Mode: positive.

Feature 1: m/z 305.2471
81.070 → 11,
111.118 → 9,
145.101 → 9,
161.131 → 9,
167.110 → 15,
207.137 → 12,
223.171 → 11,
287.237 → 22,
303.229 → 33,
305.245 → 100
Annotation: Neutral losses: H2O to 287.237. Fragments with one fitting formula: 145.101 C11H13+, 81.070 C6H9+. Retention 9.5 min.

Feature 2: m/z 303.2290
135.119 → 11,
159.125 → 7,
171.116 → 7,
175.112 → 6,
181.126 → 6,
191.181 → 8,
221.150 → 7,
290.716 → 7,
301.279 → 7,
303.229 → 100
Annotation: The ion is C18H32NaO2+. This ion alone may not settle the call. Retention 9.5 min.

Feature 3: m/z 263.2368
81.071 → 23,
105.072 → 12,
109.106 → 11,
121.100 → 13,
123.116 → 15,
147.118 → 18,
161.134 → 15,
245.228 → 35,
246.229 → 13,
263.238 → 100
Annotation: The ion is C18H31O+. May be an in-source fragment. Retention 9.6 min.

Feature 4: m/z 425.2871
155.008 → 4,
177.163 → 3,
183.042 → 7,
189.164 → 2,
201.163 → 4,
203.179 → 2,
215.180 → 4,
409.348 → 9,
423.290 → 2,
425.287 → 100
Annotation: Unknown. Retention 9.7 min.

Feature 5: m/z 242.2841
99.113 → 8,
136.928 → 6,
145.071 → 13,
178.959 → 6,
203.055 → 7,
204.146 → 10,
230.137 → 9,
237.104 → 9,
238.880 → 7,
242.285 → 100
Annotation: Ion formula probably C16H36N+. Retention 9.7 min.

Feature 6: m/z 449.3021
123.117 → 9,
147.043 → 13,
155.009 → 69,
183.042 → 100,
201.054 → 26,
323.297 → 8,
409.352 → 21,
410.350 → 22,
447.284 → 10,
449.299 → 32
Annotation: Fragments with one fitting formula: 123.117 C9H15+. Retention 9.7 min.

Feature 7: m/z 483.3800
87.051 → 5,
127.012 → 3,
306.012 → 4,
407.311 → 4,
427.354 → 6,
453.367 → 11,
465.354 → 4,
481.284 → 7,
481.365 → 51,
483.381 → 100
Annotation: Ion formula probably C30H52NaO3+. This scan alone may not settle the call. Retention 9.7 min.

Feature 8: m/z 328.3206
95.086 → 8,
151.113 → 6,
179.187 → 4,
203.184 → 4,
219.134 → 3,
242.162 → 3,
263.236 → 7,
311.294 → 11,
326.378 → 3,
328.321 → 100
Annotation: The ion is C20H42NO2+. Retention 9.7 min.

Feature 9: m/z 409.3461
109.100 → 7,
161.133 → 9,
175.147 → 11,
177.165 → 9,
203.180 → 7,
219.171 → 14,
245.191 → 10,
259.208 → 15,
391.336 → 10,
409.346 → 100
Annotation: Ion formula probably C29H45O+. This scan alone may not settle the call. Retention 9.7 min.

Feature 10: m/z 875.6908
337.213 → 6 (C21H30NaO2+),
410.357 → 6,
428.359 → 12,
449.340 → 100,
450.337 → 24,
451.350 → 6,
467.349 → 63 (C29H48NaO3+),
468.355 → 13,
553.252 → 8,
875.692 → 28 (precursor)
Annotation: Ion formula probably C58H92NaO4+. This ion alone may not settle the call. Retention 9.7 min.

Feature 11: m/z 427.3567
161.133 → 8 (C12H17+),
175.146 → 13,
177.163 → 11 (C13H21+),
189.165 → 9,
201.163 → 14 (C15H21+),
215.179 → 13 (C16H23+),
409.348 → 49 (C29H45O+ (H2O lost)),
410.350 → 11,
425.292 → 12,
427.356 → 100 (precursor)
Annotation: The ion is C29H47O2+. This scan alone may not settle the call. Retention 9.8 min.
Structure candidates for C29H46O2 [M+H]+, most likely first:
- C=C(C)C1CCC2(C)C1CCC1(C)C2CCC2C3(C)CCC(O)C(=C)C3C(O)CC21C 0.13
- CC1CCC2(C=O)CCC3(C)C(=CCC4C5(C)CCC(O)C(C)(C)C5CCC43C)C2C1 0.05
- CC1(C)CCC2(O)CCC3(C)C(=CCC4C5(C)CCC(=O)C(C)(C)C5CCC43C)C2C1 0.05
- none of these 0.77

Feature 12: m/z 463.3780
95.085 → 6 (C7H11+),
149.097 → 8,
165.093 → 43,
166.094 → 5,
177.090 → 5,
189.096 → 8,
203.101 → 6,
427.356 → 100 (C29H47O2+ (2 H2O lost)),
428.359 → 23,
445.366 → 14 (C29H49O3+ (H2O lost))
Annotation: Ion formula probably C29H51O4+. This scan alone may not settle the call. Retention 9.8 min.
Structure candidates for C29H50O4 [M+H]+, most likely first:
- Alpha-Tocospiro A, CC(=O)C1(O)C(C)=C(C)C(=O)C12CCC(C)(CCCC(C)CCCC(C)CCCC(C)C)O2 0.15
- CC(=O)C12OC(C)(CCCC(C)CCCC(C)CCCC(C)C)CCC1(O)C(=O)C(C)=C2C 0.05
- CC1=C(C)C(=O)C(CCC(C)(O)CCCC(C)CCCC(C)CCCC(C)(C)O)=C(C)C1=O 0.04
- CC1=C(C)C(=O)C(CCC(C)(O)CCCC(C)CCCC(C)CCCC(C)CO)=C(C)C1=O 0.03
- none of these 0.73

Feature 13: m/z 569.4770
111.120 → 17,
217.193 → 19,
235.206 → 28 (C16H27O+),
253.214 → 100,
263.236 → 20,
271.227 → 93 (C16H31O3+),
272.229 → 20,
281.248 → 67 (C18H33O2+),
299.258 → 63 (C18H35O3+),
569.472 → 17 (precursor)
Annotation: Ion formula probably C34H65O6+. Retention 9.9 min.

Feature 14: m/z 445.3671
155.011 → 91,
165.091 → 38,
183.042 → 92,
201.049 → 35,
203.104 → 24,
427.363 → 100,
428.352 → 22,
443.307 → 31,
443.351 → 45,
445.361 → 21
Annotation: Ion formula probably C29H49O3+. Much of the strong signal is not assigned to this ion. Retention 9.9 min.

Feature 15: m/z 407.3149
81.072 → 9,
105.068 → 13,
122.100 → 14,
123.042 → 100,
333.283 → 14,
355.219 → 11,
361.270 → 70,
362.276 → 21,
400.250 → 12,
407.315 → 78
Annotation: Ion formula probably C25H43O4+. Much of the strong signal is not assigned to this ion. Retention 9.9 min.

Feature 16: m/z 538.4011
135.117 → 7 (C10H15+),
142.027 → 100 (C2H9NO4P+),
143.031 → 10,
147.116 → 16 (C11H15+),
161.132 → 8 (C12H17+),
165.162 → 8,
397.383 → 41 (C29H49+),
398.387 → 18,
492.252 → 7,
535.258 → 9
Annotation: Likely CCC(CCC(C)C1CCC2C3CC=C4CC(OP(=O)(O)OCCN)CCC4(C)C3CCC12C)C(C)C or a close isomer (C31H56NO4P, [M+H]+). Class: Steroids and steroid derivatives. This scan alone may not settle the call. Retention 9.9 min.
Structure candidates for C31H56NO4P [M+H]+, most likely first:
- CCC(CCC(C)C1CCC2C3CC=C4CC(OP(=O)(O)OCCN)CCC4(C)C3CCC12C)C(C)C 0.36
- none of these 0.64

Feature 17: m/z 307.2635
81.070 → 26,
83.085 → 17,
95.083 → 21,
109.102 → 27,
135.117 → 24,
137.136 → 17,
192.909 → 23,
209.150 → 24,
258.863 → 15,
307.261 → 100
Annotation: Fragments with one fitting formula: 135.117 C10H15+, 83.085 C6H11+, 81.070 C6H9+. Retention 9.9 min.

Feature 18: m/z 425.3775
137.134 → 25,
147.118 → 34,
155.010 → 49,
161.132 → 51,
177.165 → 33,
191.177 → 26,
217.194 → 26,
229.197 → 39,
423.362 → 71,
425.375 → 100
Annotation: Fragments with one fitting formula: 161.132 C12H17+. Retention 9.9 min.

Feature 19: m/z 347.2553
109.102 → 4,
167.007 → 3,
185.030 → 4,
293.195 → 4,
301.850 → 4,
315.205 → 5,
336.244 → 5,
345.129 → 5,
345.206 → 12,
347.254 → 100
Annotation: Ion formula probably C20H36NaO3+. This ion alone may not settle the call. Retention 9.9 min.

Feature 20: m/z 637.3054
147.117 → 14 (C11H15+),
337.025 → 25 (C11H15O8P2+),
338.025 → 7,
393.086 → 20 (C15H23O8P2+),
525.177 → 26,
538.525 → 7,
581.242 → 57 (C29H43O8P2+ (C4H8 lost)),
582.249 → 26 (C29H44O8P2+•),
583.244 → 8,
637.308 → 100 (precursor)
Annotation: Ion formula probably C33H51O8P2+. Retention 9.9 min.
Structure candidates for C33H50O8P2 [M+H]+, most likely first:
- CC(C)(C)c1ccc(OP2(=O)OCC3(CO2)COP(=O)(Oc2ccc(C(C)(C)C)cc2C(C)(C)C)OC3)c(C(C)(C)C)c1 0.28
- none of these 0.72

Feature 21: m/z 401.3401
137.059 → 100 (C8H9O2+),
138.064 → 8,
151.076 → 5 (C9H11O2+),
163.075 → 7 (C10H11O2+),
166.085 → 6,
177.091 → 25 (C11H13O2+),
178.093 → 4,
399.231 → 6,
399.310 → 9,
401.341 → 12 (precursor)
Annotation: The ion is C27H45O2+. This scan alone may not settle the call. Retention 10.0 min.
Structure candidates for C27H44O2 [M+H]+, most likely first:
- 2,8-dimethyl-2-(4,8,12-trimethyltridecyl)chromen-6-ol, Cc1cc(O)cc2c1OC(C)(CCCC(C)CCCC(C)CCCC(C)C)C=C2 0.17
- CC(=CCCC(C)CCCC1(C)CCc2cc(O)cc(C)c2O1)CCCC(C)C 0.06
- CC(C)=CCCC(C)CCCC(C)CCCC1(C)CCc2cc(O)cc(C)c2O1 0.04
- CC(=CCCC1(C)CCc2cc(O)cc(C)c2O1)CCCC(C)CCCC(C)C 0.04
- none of these 0.69

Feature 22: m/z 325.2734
135.112 → 10,
140.064 → 10,
147.113 → 11,
149.093 → 10,
153.128 → 14 (C10H17O+),
167.105 → 10,
279.233 → 100 (C18H31O2+ (C2H6O lost)),
280.235 → 20,
281.255 → 10,
325.278 → 22
Annotation: Ion formula probably C20H37O3+. Retention 10.0 min.

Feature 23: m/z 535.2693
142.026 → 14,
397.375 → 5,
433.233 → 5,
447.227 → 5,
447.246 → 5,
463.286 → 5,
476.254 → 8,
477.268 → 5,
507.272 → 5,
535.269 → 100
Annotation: Ion formula probably C32H39O7+. Retention 10.0 min.

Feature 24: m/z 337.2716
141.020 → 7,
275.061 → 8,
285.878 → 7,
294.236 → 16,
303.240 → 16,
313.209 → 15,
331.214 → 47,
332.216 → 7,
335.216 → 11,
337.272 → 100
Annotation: Ion formula probably C19H38NaO3+. This ion alone may not settle the call. Retention 10.0 min.

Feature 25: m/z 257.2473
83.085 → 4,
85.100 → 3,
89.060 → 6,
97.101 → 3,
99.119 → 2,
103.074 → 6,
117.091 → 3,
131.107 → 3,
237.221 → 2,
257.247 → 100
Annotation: The ion is C16H33O2+. Retention 10.0 min.

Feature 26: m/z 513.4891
81.071 → 5 (C6H9+),
99.116 → 5 (C7H15+),
221.227 → 5 (C16H29+),
239.237 → 100 (C16H31O+),
240.240 → 13,
257.247 → 76 (C16H33O2+),
258.253 → 9,
275.257 → 19
Annotation: The ion is C32H65O4+. This scan alone may not settle the call. Retention 10.1 min.

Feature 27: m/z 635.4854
295.198 → 1,
313.204 → 3,
321.242 → 3 (C20H33O3+),
331.216 → 8,
332.219 → 1,
337.235 → 13 (C18H34NaO4+),
338.239 → 3,
551.443 → 2,
552.442 → 1,
635.486 → 100 (precursor)
Annotation: Ion formula probably C36H68NaO7+. Retention 10.1 min.

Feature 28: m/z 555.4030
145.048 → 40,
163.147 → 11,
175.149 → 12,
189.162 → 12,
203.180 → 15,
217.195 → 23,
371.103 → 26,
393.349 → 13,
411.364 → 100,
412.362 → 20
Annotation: Ion formula probably C35H55O5+. This scan alone may not settle the call. Retention 10.2 min.

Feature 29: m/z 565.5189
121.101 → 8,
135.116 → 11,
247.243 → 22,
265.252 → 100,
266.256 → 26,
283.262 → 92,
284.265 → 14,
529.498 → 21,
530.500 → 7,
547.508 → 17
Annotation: The ion is C36H69O4+. This scan alone may not settle the call. Retention 10.3 min.

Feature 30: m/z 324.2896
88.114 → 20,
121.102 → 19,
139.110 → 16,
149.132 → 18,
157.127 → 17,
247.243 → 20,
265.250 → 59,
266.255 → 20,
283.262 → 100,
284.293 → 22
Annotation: The ion is C20H38NO2+. Retention 10.3 min.

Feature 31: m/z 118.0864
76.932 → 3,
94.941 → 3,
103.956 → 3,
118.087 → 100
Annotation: Ion formula probably C5H12NO2+. Retention 10.3 min.

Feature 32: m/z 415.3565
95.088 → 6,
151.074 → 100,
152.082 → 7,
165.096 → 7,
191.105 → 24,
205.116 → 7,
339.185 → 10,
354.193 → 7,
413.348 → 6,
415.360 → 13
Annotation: Ion formula probably C28H47O2+. This scan alone may not settle the call. Retention 10.4 min.

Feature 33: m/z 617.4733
140.068 → 6,
318.301 → 4,
319.225 → 36 (C18H32NaO3+),
320.229 → 13,
321.239 → 55 (C18H34NaO3+),
322.244 → 8,
336.175 → 4,
354.189 → 4,
615.459 → 4,
617.476 → 100 (precursor)
Annotation: C36H66NaO6+; most likely C36H66O6 as [M+Na]+. No structure assigned. This scan alone may not settle the call. Retention 10.4 min.

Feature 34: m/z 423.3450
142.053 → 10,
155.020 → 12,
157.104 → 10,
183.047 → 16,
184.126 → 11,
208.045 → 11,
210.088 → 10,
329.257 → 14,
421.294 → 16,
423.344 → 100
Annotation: The ion is C24H48NaO4+. This ion alone may not settle the call. Retention 10.5 min.

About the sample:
Organism or sample type: Mus musculus
Acquired on: maXis
Material: feces
Project: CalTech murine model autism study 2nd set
